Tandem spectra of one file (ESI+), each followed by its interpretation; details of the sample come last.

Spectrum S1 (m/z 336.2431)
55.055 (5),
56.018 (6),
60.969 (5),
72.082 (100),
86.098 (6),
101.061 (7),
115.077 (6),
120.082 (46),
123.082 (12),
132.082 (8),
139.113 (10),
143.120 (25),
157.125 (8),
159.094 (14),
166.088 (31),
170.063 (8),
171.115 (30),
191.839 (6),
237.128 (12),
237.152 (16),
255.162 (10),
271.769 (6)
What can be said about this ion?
Low-mass fragments fit 123.082 C8H11O+, 86.098 C5H12N+, 72.082 C4H10N+. It comes off at 3.9 min.

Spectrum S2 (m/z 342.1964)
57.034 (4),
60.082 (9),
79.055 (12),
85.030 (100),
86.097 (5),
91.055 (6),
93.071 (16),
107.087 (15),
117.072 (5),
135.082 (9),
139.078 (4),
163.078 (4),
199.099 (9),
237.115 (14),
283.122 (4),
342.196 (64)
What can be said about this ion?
Low-mass fragments fit 107.087 C8H11+, 93.071 C7H9+, 91.055 C7H7+, 86.097 C5H12N+, 85.030 C4H5O2+, 79.055 C6H7+, 60.082 C3H10N+. Commonly read as 85.030 (the acylcarnitine marker), though other structures fit. It comes off at 4.0 min.

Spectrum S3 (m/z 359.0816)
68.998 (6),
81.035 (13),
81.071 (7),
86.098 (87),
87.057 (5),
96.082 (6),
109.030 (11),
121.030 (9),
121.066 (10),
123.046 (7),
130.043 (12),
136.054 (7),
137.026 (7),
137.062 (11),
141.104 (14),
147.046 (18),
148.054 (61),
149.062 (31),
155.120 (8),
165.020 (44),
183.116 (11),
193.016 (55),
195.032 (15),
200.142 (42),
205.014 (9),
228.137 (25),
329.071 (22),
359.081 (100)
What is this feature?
Losses from the precursor: CH2O to 329.071. Low-mass fragments fit 96.082 C6H10N+, 86.098 C5H12N+, 81.071 C6H9+, 81.035 C5H5O+. Commonly read as 86.098 (leucine or isoleucine immonium), though other structures fit. It comes off at 4.1 min.

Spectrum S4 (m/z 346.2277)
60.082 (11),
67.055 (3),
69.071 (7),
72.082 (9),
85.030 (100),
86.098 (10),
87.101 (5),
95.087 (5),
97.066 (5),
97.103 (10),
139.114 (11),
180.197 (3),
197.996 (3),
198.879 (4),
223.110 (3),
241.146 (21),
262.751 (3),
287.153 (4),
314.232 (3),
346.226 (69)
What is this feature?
Low-mass fragments fit 97.103 C7H13+, 86.098 C5H12N+, 85.030 C4H5O2+, 72.082 C4H10N+, 69.071 C5H9+, 60.082 C3H10N+. Commonly read as 85.030 (the acylcarnitine marker), though other structures fit. It comes off at 4.3 min.

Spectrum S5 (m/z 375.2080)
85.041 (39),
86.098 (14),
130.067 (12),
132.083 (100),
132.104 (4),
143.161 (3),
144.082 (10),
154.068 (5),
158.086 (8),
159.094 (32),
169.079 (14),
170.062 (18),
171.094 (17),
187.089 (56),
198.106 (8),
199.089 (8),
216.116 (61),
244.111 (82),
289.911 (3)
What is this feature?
Low-mass fragments fit 86.098 C5H12N+, 85.041 C3H5N2O+. Ranked ion formulas (unconfirmed): C21H28FN2O3+, score 0.11. It comes off at 4.4 min.

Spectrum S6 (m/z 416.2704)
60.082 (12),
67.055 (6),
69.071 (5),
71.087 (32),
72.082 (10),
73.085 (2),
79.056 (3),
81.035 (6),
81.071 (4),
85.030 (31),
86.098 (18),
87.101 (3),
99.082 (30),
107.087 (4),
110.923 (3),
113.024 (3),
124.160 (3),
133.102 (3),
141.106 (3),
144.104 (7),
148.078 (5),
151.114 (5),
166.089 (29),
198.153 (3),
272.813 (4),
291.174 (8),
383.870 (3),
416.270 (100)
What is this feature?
Low-mass fragments fit 113.024 C5H5O3+, 99.082 C6H11O+, 86.098 C5H12N+, 85.030 C4H5O2+, 81.071 C6H9+, 79.056 C6H7+, 72.082 C4H10N+, 71.087 C5H11+, 69.071 C5H9+, 67.055 C5H7+, 60.082 C3H10N+. Commonly read as 86.098 (leucine or isoleucine immonium), 85.030 (the acylcarnitine marker), though other structures fit. It comes off at 4.4 min.

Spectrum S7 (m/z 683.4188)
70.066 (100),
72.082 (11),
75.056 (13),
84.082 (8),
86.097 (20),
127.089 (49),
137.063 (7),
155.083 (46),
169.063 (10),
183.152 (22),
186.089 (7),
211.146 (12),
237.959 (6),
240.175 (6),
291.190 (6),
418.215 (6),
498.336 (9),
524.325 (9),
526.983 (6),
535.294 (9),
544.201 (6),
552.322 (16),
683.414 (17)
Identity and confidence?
Low-mass fragments fit 86.097 C5H12N+, 84.082 C5H10N+, 75.056 C2H7N2O+, 72.082 C4H10N+, 70.066 C4H8N+. Commonly read as 86.097 (leucine or isoleucine immonium), 70.066 (proline immonium), though other structures fit. It comes off at 4.4 min.

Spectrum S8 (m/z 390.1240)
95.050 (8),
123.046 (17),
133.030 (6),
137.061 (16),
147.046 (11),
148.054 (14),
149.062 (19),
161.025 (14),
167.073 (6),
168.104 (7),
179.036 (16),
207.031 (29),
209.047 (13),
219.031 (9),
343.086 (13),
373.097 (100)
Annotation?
Losses from the precursor: NH3 to 373.097. Low-mass fragments fit 95.050 C6H7O+. It comes off at 4.6 min.

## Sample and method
Species: Mus musculus
MS platform: Q Exactive
Data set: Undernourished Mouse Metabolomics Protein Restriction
